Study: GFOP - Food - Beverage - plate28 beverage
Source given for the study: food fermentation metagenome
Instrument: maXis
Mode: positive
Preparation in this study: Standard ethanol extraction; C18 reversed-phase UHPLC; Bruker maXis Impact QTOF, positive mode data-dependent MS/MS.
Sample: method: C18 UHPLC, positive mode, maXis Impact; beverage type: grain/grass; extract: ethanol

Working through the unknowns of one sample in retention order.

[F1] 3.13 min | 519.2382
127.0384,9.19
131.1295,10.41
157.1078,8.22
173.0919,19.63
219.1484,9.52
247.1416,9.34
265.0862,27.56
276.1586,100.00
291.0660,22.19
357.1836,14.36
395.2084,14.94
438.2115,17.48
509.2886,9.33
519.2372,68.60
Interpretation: Fragments with one fitting formula: 173.0919 C7H13N2O3+, 131.1295 C5H15N4+. No formula scored well. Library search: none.

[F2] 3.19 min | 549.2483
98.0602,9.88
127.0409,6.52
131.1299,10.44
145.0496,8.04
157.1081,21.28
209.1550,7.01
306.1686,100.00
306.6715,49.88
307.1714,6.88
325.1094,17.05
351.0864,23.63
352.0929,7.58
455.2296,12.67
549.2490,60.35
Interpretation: Fragments with one fitting formula: 157.1081 C6H13N4O+, 145.0496 C6H9O4+, 131.1299 C5H15N4+, 98.0602 C5H8NO+. No formula scored well. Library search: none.

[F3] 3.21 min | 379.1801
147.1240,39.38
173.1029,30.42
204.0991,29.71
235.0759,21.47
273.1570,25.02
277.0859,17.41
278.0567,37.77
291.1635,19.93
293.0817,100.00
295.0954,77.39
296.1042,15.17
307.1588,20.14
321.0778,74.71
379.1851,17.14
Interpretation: Fragments with one fitting formula: 173.1029 C6H13N4O2+, 147.1240 C5H15N4O+. No formula scored well. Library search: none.

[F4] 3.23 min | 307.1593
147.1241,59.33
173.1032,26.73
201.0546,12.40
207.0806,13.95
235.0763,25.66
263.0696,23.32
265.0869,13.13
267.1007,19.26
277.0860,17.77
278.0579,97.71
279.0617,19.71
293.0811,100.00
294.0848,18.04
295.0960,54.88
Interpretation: Likely metal adduct ion. (p = 0.56)

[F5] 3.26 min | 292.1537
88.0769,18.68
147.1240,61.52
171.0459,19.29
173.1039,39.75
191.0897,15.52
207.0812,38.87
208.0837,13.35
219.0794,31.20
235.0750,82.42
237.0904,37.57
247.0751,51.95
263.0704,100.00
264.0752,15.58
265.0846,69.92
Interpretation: Fragments with one fitting formula: 147.1240 C5H15N4O+. No formula scored well. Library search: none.

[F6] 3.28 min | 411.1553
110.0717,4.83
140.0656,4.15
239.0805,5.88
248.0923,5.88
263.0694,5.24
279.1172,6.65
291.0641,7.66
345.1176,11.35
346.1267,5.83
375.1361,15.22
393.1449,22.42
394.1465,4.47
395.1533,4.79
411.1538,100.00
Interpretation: Best ion formula, uncertain: C22H23N2O6+.

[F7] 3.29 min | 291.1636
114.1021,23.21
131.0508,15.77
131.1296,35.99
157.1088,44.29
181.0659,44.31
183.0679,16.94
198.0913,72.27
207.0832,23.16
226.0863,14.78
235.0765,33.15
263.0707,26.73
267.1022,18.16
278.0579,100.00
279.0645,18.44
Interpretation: Fragments with one fitting formula: 131.1296 C5H15N4+, 114.1021 C5H12N3+. No formula scored well. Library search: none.

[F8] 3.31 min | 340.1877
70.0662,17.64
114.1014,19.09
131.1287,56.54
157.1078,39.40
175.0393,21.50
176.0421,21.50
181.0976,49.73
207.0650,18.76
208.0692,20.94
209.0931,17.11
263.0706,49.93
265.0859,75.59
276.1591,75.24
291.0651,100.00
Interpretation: Best ion formula, uncertain: C16H26N3O5+. The call may need more than this one scan. Much of the strong signal is not assigned to this ion.

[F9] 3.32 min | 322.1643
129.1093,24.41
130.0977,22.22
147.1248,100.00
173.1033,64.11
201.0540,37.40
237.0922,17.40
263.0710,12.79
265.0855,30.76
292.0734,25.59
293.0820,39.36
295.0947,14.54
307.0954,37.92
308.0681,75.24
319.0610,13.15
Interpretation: Fragments with one fitting formula: 173.1033 C6H13N4O2+, 147.1248 C5H15N4O+, 130.0977 C5H12N3O+. No formula scored well. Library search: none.

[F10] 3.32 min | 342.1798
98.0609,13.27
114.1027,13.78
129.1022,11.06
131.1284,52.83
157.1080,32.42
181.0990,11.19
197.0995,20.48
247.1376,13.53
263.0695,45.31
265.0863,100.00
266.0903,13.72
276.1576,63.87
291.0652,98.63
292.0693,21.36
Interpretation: Fragments with one fitting formula: 157.1080 C6H13N4O+, 129.1022 C6H13N2O+, 114.1027 C5H12N3+. No formula scored well. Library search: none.

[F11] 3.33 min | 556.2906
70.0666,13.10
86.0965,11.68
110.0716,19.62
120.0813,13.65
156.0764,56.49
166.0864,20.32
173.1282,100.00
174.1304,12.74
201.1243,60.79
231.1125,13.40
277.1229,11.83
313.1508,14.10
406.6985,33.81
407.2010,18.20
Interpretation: Fragments with one fitting formula: 156.0764 C6H10N3O2+, 120.0813 C8H10N+, 110.0716 C5H8N3+, 86.0965 C5H12N+. No formula scored well. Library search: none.

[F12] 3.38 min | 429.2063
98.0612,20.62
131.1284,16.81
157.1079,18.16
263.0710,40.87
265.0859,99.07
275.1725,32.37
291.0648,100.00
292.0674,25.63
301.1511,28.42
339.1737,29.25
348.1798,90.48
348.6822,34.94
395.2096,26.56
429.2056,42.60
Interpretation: No formula scored well. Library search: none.

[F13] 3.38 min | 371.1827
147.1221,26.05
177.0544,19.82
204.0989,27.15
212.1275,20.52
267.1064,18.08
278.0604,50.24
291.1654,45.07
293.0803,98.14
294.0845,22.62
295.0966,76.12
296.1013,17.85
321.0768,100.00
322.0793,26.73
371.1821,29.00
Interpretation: No formula scored well. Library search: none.

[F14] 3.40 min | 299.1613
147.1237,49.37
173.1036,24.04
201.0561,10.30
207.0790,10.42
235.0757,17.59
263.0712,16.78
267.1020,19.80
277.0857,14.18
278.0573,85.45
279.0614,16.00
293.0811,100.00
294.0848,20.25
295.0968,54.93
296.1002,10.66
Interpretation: Fragments with one fitting formula: 147.1237 C5H15N4O+. No formula scored well. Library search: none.

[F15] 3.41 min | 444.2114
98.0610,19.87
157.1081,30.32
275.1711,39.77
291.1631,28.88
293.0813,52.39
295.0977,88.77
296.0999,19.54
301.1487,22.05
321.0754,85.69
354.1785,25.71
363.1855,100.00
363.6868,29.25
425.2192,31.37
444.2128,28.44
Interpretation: Fragments with one fitting formula: 157.1081 C6H13N4O+. No formula scored well. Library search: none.

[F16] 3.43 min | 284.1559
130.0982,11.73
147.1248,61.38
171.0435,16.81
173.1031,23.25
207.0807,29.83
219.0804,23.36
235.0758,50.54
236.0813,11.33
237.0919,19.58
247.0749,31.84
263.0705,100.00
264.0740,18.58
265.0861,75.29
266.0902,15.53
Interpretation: Fragments with one fitting formula: 147.1248 C5H15N4O+. No formula scored well. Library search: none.

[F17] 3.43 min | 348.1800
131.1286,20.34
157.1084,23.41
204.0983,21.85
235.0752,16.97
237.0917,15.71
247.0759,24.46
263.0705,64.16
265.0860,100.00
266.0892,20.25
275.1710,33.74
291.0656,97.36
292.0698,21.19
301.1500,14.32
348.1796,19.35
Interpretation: Fragments with one fitting formula: 157.1084 C6H13N4O+. No formula scored well. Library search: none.

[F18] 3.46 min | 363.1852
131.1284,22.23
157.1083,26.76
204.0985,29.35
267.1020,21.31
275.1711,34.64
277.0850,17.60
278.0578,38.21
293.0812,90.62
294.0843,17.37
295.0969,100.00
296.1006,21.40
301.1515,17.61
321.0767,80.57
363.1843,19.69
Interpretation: Fragments with one fitting formula: 157.1083 C6H13N4O+. No formula scored well. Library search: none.

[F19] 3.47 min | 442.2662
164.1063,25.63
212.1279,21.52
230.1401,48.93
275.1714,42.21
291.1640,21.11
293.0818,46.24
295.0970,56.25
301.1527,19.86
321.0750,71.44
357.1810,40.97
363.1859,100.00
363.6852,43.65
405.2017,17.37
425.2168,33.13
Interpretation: No formula scored well. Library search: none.

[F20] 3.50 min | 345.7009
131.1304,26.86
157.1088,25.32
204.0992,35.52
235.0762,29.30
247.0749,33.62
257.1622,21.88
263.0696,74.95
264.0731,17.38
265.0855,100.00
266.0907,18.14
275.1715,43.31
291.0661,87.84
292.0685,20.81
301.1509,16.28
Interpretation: No formula scored well. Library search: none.

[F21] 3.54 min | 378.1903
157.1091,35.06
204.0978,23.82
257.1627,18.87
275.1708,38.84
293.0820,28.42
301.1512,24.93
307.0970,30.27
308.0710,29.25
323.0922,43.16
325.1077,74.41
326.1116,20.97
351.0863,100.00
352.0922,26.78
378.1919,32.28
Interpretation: No formula scored well. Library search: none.

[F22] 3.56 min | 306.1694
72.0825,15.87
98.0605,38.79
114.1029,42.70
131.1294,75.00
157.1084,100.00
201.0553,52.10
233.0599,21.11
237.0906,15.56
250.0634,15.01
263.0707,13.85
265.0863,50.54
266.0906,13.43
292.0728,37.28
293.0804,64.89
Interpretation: Fragments with one fitting formula: 157.1084 C6H13N4O+, 131.1294 C5H15N4+, 114.1029 C5H12N3+, 98.0605 C5H8NO+. No formula scored well. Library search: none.

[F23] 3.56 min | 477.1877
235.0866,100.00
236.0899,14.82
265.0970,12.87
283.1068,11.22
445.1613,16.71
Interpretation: Ion C23H29N2O9+, likely [M+H]+ of C23H28N2O9; structure open. (p = 0.73).
Annotated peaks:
- 235.0866: C15H11N2O+
- 265.0970: C16H13N2O2+
- 445.1613: C22H25N2O8+ loss of CH4O

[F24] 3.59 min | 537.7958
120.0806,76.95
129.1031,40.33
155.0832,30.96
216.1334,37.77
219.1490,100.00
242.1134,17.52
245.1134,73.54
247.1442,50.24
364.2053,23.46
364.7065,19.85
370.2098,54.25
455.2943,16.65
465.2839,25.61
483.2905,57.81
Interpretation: Fragments with one fitting formula: 120.0806 C8H10N+. No formula scored well. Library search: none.

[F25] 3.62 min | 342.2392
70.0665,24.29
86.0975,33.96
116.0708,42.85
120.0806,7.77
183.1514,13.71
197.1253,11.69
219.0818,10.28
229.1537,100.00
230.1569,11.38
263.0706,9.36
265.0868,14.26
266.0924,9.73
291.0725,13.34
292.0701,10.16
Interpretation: The ion is C17H32N3O4+.

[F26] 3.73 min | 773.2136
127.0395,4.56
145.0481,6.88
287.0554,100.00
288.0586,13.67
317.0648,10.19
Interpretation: Ion C33H41O21+, likely [M+H]+ of C33H40O21; structure open. (p = 0.95).
Annotated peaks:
- 127.0395: C6H7O3+
- 287.0554: C15H11O6+
- 317.0648: C16H13O7+
Chance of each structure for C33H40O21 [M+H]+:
- 13% Kaempferol 3-sophorotrioside, O=c1c(OC2OC(CO)C(O)C(O)C2OC2OC(CO)C(O)C(O)C2OC2OC(CO)C(O)C(O)C2O)c(-c2ccc(O)cc2)oc2cc(O)cc(O)c12
- 87% not listed

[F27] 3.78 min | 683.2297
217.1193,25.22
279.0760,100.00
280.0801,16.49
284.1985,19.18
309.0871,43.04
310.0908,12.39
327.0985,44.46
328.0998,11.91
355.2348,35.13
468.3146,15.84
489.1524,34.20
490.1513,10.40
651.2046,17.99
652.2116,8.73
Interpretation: Losses from the precursor: CH4O to 651.2046. No formula scored well. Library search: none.

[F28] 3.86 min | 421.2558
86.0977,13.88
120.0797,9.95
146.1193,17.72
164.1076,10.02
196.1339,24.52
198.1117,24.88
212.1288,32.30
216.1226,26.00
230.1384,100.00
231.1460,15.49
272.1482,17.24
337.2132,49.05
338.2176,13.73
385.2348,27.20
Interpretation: Best ion formula, uncertain: C19H37N2O8+. (p = 0.56).
Annotated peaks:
- 164.1076: C10H14NO+
- 196.1339: C11H18NO2+
- 198.1117: C10H16NO3+
- 212.1288: C11H18NO3+
- 216.1226: C10H18NO4+
- 230.1384: C11H20NO4+ loss of C8H17NO4
- 337.2132: C18H29N2O4+ loss of CH8O4
- 385.2348: C19H33N2O6+ loss of 2 H2O
Chance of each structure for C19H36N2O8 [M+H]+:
- 15% COC(=O)C(CC(C)C)NC(=O)C(CC(C)C)NCC(=O)C(O)C(O)C(O)CO (in silico)
- 85% not listed

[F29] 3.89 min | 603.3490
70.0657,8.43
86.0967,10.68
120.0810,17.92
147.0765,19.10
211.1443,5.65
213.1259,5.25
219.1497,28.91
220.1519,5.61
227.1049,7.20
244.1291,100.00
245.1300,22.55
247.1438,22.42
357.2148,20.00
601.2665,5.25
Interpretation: Fragments with one fitting formula: 147.0765 C5H11N2O3+, 120.0810 C8H10N+, 86.0967 C5H12N+, 70.0657 C4H8N+. No formula scored well. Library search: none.
